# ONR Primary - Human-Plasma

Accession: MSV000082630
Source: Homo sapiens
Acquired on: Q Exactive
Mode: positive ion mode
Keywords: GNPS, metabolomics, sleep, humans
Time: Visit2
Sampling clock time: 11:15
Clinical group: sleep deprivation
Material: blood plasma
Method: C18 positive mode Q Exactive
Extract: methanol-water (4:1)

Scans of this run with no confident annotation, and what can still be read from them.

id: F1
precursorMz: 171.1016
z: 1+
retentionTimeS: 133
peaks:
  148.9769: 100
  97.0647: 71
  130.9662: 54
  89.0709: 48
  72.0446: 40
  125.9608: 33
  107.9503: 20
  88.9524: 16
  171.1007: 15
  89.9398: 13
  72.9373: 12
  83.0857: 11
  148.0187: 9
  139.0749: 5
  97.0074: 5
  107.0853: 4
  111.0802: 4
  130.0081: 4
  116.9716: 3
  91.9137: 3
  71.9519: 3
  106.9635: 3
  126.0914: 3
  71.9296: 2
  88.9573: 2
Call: The ion is C9H15O3+. A better scan would help confirm this. Some main peaks are unassigned, so the spectrum may be mixed.

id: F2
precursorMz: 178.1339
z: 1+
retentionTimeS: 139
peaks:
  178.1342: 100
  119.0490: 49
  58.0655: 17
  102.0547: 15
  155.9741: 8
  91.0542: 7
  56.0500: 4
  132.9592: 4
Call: Best ion formula, uncertain: C10H16N3+. May be an in-source fragment.

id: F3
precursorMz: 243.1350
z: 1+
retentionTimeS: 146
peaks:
  105.0699: 100  # C8H9+
  243.1359: 56  # C14H20NaO2+ (precursor)
  151.0728: 17  # C7H12NaO2+ (loss of C7H8)
  55.9795: 6
  54.0542: 6
Call: Likely formula C14H20O2 ([M+Na]+, ion C14H20NaO2+). Estimated probability 0.74.
Chance of each structure for C14H20O2 [M+Na]+: 2-Phenylethyl hexanoate, CCCCCC(=O)OCCc1ccccc1: 0.49; none of these: 0.51

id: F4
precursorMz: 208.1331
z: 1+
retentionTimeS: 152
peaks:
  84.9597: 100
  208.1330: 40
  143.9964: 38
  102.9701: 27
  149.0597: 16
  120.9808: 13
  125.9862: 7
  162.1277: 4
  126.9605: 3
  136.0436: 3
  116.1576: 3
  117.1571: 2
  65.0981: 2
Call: Best ion formula, uncertain: C12H18NO2+. Some main peaks are unassigned, so the spectrum may be mixed.

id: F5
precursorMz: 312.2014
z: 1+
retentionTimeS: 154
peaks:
  87.0441: 100  # C4H7O2+
  89.0597: 92  # C4H9O2+
  133.0856: 47  # C6H13O3+
  131.0700: 36  # C6H11O3+
  312.2007: 23  # C13H30NO7+ (precursor)
  175.0959: 21
  248.9010: 11
  59.0496: 10  # C3H7O+
  103.0753: 9  # C5H11O2+
  192.9108: 9
  266.9120: 8
  177.1116: 6  # C8H17O4+
  91.9114: 6
  161.9281: 6
  84.9059: 6
  172.7964: 5
  106.0172: 5
Call: [M+NH4]+ of C13H26O7; best candidate, uncertain: COCCOCCOCCOCCOCCC(=O)OC. Estimated probability 0.52.
Chance of each structure for C13H26O7 [M+NH4]+: COCCOCCOCCOCCOCCC(=O)OC: 0.52; COCCOCCOCCOCCOCCOCC=O: 0.07; none of these: 0.41

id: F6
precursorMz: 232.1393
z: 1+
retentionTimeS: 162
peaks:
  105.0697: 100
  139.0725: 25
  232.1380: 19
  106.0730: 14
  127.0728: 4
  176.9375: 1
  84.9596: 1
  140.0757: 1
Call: Best ion formula, uncertain: C11H15N6+. What was isolated is the M+1 isotope of that ion. Estimated probability 0.62.

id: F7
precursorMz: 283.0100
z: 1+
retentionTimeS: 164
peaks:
  223.9699: 100  # C9H7BrNO+ (loss of C2H5NO)
  265.9799: 75
  143.0729: 26  # C10H9N+•
  89.0595: 11
  117.0575: 7
Call: Best ion formula, uncertain: C11H12BrN2O2+. Estimated probability 0.80.

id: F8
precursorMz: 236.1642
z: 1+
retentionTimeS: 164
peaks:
  236.1645: 100  # C14H22NO2+ (precursor)
  218.1535: 54  # C14H20NO+ (loss of H2O)
  86.0965: 12  # C5H12N+
  158.0833: 8
  81.1051: 6
Call: Likely formula C14H21NO2 ([M+H]+, ion C14H22NO2+). Estimated probability 0.82.

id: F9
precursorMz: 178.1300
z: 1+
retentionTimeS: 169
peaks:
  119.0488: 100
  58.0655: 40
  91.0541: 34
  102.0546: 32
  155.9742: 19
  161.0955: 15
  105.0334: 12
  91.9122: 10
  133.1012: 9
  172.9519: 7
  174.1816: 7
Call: Small ions: 58.0655 C3H8N+. No formula scored well. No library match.

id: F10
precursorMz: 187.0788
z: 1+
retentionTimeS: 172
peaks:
  81.0699: 100  # C6H9+
  146.0597: 73
  73.0109: 35  # C3H5S+
  88.0215: 33
  79.0542: 28  # C6H7+
  55.0546: 18  # C4H7+
  144.0808: 9
  115.0572: 8  # C6H11S+ (loss of C3H4O2)
  61.0110: 8  # C2H5S+
  118.0647: 7
  58.9953: 7  # C2H3S+
  175.0322: 7
  83.0855: 5  # C6H11+
  170.0608: 5
  52.9982: 4
Call: Best ion formula, uncertain: C9H15O2S+. Another ion of the same compound would help confirm this. Estimated probability 0.89.

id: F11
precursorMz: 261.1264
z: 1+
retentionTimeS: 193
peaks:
  158.0997: 100  # C8H16NS+
  261.1265: 64  # C11H21N2O3S+ (precursor)
  158.1169: 60  # C8H16NO2+
  100.1119: 42  # C6H14N+
  244.1004: 32  # C11H18NO3S+ (loss of NH3)
  115.0576: 25  # C6H11S+
  162.0221: 23  # C5H8NO3S+ (loss of C6H13N)
  83.0855: 13  # C6H11+
  141.0729: 12  # C8H13S+
  116.0167: 12  # C4H6NOS+
  81.0700: 12  # C6H9+
  130.0499: 11  # C5H8NO3+
  116.0527: 11  # C5H10NS+
  112.0389: 10  # C5H6NO2+
  143.0893: 6  # C8H15S+
  84.0441: 6  # C4H6NO+
Call: [M+H]+ of C11H20N2O3S; a weak lead is 2-[(2-pentyl-1,3-thiazolidine-4-carbonyl)amino]acetic acid, CCCCCC1NC(C(=O)NCC(=O)O)CS1 or something close to it. Class: Carboxylic acids and derivatives. Estimated probability 0.66.
Chance of each structure for C11H20N2O3S [M+H]+: 2-[(2-pentyl-1,3-thiazolidine-4-carbonyl)amino]acetic acid, CCCCCC1NC(C(=O)NCC(=O)O)CS1: 0.66; none of these: 0.34

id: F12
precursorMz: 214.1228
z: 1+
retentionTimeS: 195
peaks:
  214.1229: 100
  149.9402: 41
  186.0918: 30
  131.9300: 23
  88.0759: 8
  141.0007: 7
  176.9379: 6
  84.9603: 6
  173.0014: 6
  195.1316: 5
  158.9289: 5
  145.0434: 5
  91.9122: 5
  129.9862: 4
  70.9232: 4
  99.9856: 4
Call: Precursor loses C2H4 to 186.0918. No formula scored well. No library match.

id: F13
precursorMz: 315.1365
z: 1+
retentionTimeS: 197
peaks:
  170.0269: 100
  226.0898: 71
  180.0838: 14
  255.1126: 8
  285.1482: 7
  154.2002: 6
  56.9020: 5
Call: Formula candidates: C14H23N2O4S+ (score 0.30, explains 69%). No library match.

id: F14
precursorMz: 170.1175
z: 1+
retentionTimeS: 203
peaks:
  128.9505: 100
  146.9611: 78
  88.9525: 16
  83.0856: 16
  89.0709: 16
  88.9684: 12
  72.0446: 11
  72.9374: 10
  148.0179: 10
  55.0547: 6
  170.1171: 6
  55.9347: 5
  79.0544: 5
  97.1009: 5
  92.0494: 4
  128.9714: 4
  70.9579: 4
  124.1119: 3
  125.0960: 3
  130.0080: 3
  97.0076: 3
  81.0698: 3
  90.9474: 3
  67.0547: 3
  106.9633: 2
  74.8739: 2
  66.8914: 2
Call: The ion is C9H16NO2+. Some main peaks are unassigned, so the spectrum may be mixed.

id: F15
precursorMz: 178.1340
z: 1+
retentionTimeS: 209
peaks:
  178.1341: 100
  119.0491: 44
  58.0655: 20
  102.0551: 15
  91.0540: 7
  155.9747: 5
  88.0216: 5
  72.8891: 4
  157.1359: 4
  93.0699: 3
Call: Best ion formula, uncertain: C10H16N3+. This spectrum alone may not be enough to confirm it.
